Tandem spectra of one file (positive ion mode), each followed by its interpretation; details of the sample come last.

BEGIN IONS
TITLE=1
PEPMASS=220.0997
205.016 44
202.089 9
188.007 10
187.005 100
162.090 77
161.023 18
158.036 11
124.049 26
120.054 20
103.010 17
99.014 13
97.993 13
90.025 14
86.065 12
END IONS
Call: No annotation. RT 0.5 min.

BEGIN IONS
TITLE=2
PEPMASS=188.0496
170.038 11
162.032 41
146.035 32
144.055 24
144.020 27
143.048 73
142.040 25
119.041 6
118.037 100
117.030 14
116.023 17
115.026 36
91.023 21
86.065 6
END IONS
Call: Losses from the precursor: H2O to 170.038. RT 0.6 min.

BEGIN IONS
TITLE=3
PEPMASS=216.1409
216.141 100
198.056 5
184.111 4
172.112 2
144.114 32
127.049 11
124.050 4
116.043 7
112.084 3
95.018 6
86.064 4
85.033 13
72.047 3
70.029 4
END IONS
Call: By mass alone: 70.029 C3H4NO+. RT 0.6 min.

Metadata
Organism: Clitocybe sclerotoidea
Mass spectrometer: impact HD
Setting: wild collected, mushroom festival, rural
Material: mushroom fruiting body tissue
Extract: methanol
Data set: Mount Pisgah Mushrooms 2019 Samples
Repository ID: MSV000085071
